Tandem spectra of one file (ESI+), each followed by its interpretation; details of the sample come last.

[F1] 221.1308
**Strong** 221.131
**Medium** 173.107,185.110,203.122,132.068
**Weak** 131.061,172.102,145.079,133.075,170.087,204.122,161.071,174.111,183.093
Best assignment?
Precursor loses 2 H2O to 185.110. Formula candidates: C11H22ClO2+, score 0.08. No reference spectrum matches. RT = 1.4 min

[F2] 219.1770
**Strong** 219.176 [C15H23O+ precursor],203.145 [C14H19O+ (loss of CH4)]
**Weak** 119.086 [C9H11+],121.102 [C9H13+ (loss of C6H10O)],204.148,133.101 [C10H13+ (loss of C5H10O)],161.129,187.112,175.145,188.119,105.068,145.103,135.116,107.089
What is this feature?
[M+H-H2O]+ of C15H24O2; best candidate, uncertain: 3,5-Di-tert-butyl-4-hydroxybenzyl alcohol, CC(C)(C)c1cc(CO)cc(C(C)(C)C)c1O. RT = 4.1 min.
Structure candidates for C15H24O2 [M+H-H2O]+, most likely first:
3,5-Di-tert-butyl-4-hydroxybenzyl alcohol, CC(C)(C)c1cc(CO)cc(C(C)(C)C)c1O (65%)
2,6-di-tert-butyl-4-methoxyphenol, COc1cc(C(C)(C)C)c(O)c(C(C)(C)C)c1 (3%)
other (32%)

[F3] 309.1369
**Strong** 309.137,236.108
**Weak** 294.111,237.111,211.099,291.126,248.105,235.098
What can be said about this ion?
Reads as nickel adduct ion (NiC16H27O2+). RT = 2.9 min

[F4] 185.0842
**Strong** 185.084
**Medium** 131.060 [C8H7N2+ (loss of C2H2N2)]
**Weak** 158.073 [C9H8N3+ (loss of HCN)],170.116
Identity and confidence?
Likely formula C10H8N4 ([M+H]+, ion C10H9N4+). RT = 2.0 min

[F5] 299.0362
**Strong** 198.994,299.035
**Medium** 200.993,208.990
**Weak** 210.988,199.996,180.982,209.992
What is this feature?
No confident formula. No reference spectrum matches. RT = 0.6 min

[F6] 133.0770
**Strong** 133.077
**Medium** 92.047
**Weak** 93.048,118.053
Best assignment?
The ion is C8H9N2+. RT = 0.8 min

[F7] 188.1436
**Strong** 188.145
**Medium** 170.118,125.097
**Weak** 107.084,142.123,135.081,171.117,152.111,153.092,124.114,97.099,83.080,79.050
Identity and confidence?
Precursor loses NH3 to 171.117. No confident formula. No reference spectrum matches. RT = 2.7 min

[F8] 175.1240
**Strong** 175.125 [C11H15N2+ precursor],132.069
**Weak** 119.062 [C7H7N2+ (loss of C4H8)],133.073
What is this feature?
[M+H]+ of C11H14N2; best candidate, uncertain: 2-Butyl-1H-benzimidazole, CCCCc1nc2ccccc2[nH]1. RT = 2.6 min.
Structure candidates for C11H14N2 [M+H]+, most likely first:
2-Butyl-1H-benzimidazole, CCCCc1nc2ccccc2[nH]1 (59%)
other (41%)
